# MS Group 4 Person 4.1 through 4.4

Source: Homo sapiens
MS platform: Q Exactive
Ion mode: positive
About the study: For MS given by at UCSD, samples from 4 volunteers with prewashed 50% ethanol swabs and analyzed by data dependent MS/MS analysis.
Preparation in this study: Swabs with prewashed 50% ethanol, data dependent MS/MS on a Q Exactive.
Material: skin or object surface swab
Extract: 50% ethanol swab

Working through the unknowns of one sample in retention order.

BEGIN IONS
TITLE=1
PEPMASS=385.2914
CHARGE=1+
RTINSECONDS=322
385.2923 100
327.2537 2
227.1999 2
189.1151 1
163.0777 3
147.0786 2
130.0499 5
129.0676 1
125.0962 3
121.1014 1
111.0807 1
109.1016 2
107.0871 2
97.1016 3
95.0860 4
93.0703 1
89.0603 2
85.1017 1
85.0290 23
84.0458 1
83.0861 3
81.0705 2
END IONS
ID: [M+Na]+ of C20H42O5; probably 3,6,9,12-Tetraoxatetracosan-1-ol, CCCCCCCCCCCCOCCOCCOCCOCCO or a near isomer. Likely class: Organooxygen compounds. Another ion of the same compound would help confirm this.

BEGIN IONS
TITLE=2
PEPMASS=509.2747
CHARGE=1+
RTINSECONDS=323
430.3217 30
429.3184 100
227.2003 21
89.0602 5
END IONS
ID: Main product ions: 429.3184 C22H46NaO6+, 227.2003 C14H27O2+, 89.0602 C4H9O2+. [M+Na]+ of C22H46O9S; a weak lead is C12-alkyl-5-ethoxy-sulfate, CCCCCCCCCCCCOCCOCCOCCOCCOCCOS(=O)(=O)O or something close to it.
Structure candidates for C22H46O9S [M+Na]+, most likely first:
C12-alkyl-5-ethoxy-sulfate, CCCCCCCCCCCCOCCOCCOCCOCCOCCOS(=O)(=O)O: 0.68
none of these: 0.32

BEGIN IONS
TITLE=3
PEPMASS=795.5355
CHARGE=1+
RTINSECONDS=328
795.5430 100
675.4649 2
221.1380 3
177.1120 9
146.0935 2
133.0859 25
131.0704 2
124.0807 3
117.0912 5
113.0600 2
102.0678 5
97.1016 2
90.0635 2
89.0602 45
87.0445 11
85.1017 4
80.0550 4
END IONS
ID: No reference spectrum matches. Formula: undetermined. By mass alone: 133.0859 C6H13O3+, 117.0912 C6H13O2+, 89.0602 C4H9O2+, 87.0445 C4H7O2+, 85.1017 C6H13+. Possible markers: 133.0859 (polyethylene glycol unit), 89.0602 (polyethylene glycol unit).

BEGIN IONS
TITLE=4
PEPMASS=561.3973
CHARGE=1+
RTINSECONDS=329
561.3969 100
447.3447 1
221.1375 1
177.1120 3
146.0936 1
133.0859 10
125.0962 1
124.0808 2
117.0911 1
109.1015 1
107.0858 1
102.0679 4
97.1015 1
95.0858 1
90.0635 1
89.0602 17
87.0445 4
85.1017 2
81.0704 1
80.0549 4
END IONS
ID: Main product ions: 133.0859 C6H13O3+, 89.0602 C4H9O2+. Best ion formula, uncertain: C28H58NaO9+.
Structure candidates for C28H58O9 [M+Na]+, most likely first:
Octaethylene glycol monododecyl ether, CCCCCCCCCCCCOCCOCCOCCOCCOCCOCCOCCOCCO: 0.47
none of these: 0.53

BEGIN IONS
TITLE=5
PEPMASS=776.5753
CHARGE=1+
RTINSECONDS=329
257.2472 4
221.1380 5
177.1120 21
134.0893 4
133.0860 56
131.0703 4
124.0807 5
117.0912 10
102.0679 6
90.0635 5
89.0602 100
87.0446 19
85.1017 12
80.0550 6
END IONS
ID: Fragment formulas: 177.1120 C8H17O4+, 133.0860 C6H13O3+, 117.0912 C6H13O2+, 89.0602 C4H9O2+, 87.0446 C4H7O2+, 85.1017 C6H13+. Ion C38H82NO14+, likely [M+NH4]+ of C38H78O14; structure open.
Structure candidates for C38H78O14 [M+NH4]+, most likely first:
CCCCCCCCCCCCOCCOCCOCCOCCOCCOCCOCCOCCOCCOCCOCCOCCOCCO: 0.30
none of these: 0.70

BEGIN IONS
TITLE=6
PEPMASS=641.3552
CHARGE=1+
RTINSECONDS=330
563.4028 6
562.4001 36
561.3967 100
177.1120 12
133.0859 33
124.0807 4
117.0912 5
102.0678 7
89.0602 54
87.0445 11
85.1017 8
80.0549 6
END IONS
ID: [M+Na]+ of C28H58O12S; a weak lead is CCCCCCCCCCCCOCCOCCOCCOCCOCCOCCOCCOCCOS(=O)(=O)O or something close to it. Likely class: Organic sulfuric acids and derivatives. Another ion of the same compound would help confirm this.

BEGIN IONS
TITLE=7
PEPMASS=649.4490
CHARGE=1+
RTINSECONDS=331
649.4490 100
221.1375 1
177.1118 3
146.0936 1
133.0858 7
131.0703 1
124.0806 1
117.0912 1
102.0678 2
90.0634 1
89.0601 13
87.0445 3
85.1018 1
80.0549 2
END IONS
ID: [M+Na]+ of C32H66O11; a weak lead is CCCCCCCCCCCCOCCOCCOCCOCCOCCOCCOCCOCCOCCOCCO or something close to it. Likely class: Organooxygen compounds. Another ion of the same compound would help confirm this.

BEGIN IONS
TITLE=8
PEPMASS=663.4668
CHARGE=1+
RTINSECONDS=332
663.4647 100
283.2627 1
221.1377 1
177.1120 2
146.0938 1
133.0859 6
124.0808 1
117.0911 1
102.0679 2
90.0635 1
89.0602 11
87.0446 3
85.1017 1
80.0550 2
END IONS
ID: [M+Na]+ of C33H68O11; a weak lead is C13-Alcohol-10-ethoxylate, CCCCCCCCCCCCCOCCOCCOCCOCCOCCOCCOCCOCCOCCOCCO or something close to it. Another ion of the same compound would help confirm this.

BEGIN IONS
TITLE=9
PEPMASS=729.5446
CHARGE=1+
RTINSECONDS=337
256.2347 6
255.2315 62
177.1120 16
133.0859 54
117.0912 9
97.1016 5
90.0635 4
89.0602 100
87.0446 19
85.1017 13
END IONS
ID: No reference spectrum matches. Formula: undetermined. By mass alone: 133.0859 C6H13O3+, 117.0912 C6H13O2+, 89.0602 C4H9O2+, 87.0446 C4H7O2+, 85.1017 C6H13+. Possible markers: 133.0859 (polyethylene glycol unit), 89.0602 (polyethylene glycol unit).

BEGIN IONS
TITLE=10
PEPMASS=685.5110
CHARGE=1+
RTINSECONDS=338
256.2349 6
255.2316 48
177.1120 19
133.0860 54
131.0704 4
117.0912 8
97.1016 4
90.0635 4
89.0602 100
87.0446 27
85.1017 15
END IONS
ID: Best ion formula, uncertain: C35H73O12+. Another ion of the same compound would help confirm this.

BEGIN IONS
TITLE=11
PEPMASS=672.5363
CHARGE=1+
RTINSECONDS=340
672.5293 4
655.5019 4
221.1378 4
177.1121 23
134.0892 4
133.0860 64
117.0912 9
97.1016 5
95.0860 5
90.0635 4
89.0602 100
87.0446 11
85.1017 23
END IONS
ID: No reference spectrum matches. Formula: undetermined. By mass alone: 133.0860 C6H13O3+, 117.0912 C6H13O2+, 89.0602 C4H9O2+, 87.0446 C4H7O2+, 85.1017 C6H13+. Possible markers: 133.0860 (polyethylene glycol unit), 89.0602 (polyethylene glycol unit).

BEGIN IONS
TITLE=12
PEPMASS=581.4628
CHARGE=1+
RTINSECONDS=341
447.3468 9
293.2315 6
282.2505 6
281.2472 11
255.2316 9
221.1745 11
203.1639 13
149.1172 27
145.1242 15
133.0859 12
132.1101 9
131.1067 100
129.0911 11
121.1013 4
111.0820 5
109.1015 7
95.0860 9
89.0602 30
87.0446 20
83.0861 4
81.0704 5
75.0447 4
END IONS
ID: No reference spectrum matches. Formula candidates: C31H65O9+, score 0.54. The first would be C31H64O9 as [M+H]+. Under C31H65O9+: fragment formulas: 149.1172 C7H17O3+, 131.1067 C7H15O2+.

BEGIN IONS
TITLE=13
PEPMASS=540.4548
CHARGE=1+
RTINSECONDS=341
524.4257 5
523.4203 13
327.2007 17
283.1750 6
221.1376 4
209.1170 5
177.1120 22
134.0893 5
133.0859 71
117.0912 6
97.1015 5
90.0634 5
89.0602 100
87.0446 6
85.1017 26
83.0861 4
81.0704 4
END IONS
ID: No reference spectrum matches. Formula: undetermined. By mass alone: 133.0859 C6H13O3+, 117.0912 C6H13O2+, 89.0602 C4H9O2+, 87.0446 C4H7O2+, 85.1017 C6H13+. Possible markers: 133.0859 (polyethylene glycol unit), 89.0602 (polyethylene glycol unit).

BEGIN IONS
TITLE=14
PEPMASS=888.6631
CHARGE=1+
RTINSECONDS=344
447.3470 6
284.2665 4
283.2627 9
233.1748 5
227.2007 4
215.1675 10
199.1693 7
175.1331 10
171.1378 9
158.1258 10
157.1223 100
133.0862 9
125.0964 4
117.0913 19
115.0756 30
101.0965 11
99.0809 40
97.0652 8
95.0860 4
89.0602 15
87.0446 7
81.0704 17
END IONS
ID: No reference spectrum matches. Formula: undetermined. By mass alone: 157.1223 C9H17O2+, 117.0913 C6H13O2+, 115.0756 C6H11O2+, 99.0809 C6H11O+, 81.0704 C6H9+.

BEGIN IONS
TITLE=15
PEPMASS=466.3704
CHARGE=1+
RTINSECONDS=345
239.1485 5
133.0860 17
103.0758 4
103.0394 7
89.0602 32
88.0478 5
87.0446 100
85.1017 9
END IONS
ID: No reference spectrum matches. Formula: undetermined. By mass alone: 133.0860 C6H13O3+, 103.0394 C4H7O3+, 89.0602 C4H9O2+, 87.0446 C4H7O2+, 85.1017 C6H13+. Possible markers: 133.0860 (polyethylene glycol unit), 89.0602 (polyethylene glycol unit).

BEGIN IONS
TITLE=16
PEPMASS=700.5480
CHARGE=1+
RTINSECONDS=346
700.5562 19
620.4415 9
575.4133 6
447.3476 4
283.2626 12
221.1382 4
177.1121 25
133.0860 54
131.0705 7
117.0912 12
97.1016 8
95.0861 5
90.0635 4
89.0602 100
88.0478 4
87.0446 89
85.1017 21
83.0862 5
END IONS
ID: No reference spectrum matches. Formula: undetermined. By mass alone: 133.0860 C6H13O3+, 117.0912 C6H13O2+, 89.0602 C4H9O2+, 87.0446 C4H7O2+, 85.1017 C6H13+. Possible markers: 133.0860 (polyethylene glycol unit), 89.0602 (polyethylene glycol unit).

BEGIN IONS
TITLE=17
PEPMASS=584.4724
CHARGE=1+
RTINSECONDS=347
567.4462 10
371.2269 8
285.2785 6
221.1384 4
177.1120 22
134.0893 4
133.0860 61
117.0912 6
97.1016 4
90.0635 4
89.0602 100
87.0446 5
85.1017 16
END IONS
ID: [M+NH4]+ of C30H62O9; a weak lead is CCCCCCCCCCCCCCOCCOCCOCCOCCOCCOCCOCCOCCO or something close to it.
Structure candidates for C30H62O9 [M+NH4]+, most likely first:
CCCCCCCCCCCCCCOCCOCCOCCOCCOCCOCCOCCOCCO: 0.65
none of these: 0.35

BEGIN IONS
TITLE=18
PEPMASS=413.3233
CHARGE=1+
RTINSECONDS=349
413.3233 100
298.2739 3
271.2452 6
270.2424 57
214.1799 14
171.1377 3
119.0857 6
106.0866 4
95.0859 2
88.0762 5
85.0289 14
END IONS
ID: Ion formula C22H46NaO5+; adduct and structure open. Another ion of the same compound would help confirm this.

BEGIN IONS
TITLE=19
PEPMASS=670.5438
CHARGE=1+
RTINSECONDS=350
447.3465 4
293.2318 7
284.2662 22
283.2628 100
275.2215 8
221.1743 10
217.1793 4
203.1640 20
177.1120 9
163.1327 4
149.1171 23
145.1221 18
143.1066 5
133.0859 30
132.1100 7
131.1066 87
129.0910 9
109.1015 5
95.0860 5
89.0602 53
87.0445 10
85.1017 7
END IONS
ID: Best ion formula, uncertain: C35H76NO10+. A better scan would help confirm this.
Structure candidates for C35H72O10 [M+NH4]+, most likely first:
CCCCCCCCCCCCCCCCCOCCOCCOCCOCCOCCOCCOCCOCCOCCO: 0.23
CCCCCCCCCCCCCCCOCCOCCOCCOCCOCCOCCOCCOCCOCCOCC: 0.03
none of these: 0.74

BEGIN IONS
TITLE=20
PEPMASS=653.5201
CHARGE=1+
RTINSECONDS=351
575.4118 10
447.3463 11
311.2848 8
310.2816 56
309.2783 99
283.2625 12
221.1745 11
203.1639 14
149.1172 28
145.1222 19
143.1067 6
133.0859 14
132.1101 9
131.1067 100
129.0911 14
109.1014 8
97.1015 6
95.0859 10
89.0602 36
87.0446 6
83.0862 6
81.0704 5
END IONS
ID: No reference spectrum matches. Formula: undetermined. By mass alone: 149.1172 C7H17O3+, 145.1222 C8H17O2+, 133.0859 C6H13O3+, 131.1067 C7H15O2+, 89.0602 C4H9O2+. Possible markers: 89.0602 (polyethylene glycol unit).

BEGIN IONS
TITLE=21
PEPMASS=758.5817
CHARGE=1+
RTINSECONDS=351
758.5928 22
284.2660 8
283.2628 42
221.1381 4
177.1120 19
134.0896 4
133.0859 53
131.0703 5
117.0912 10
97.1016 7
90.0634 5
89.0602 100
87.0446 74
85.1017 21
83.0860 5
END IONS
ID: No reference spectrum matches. Formula: undetermined. By mass alone: 133.0859 C6H13O3+, 117.0912 C6H13O2+, 89.0602 C4H9O2+, 87.0446 C4H7O2+, 85.1017 C6H13+. Possible markers: 133.0859 (polyethylene glycol unit), 89.0602 (polyethylene glycol unit).

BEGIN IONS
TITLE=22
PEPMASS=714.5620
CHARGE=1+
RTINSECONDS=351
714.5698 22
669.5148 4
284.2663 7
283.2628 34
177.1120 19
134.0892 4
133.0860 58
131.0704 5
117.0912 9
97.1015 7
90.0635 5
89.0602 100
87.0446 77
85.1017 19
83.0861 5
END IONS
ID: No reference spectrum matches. Formula: undetermined. By mass alone: 133.0860 C6H13O3+, 117.0912 C6H13O2+, 89.0602 C4H9O2+, 87.0446 C4H7O2+, 85.1017 C6H13+. Possible markers: 133.0860 (polyethylene glycol unit), 89.0602 (polyethylene glycol unit).
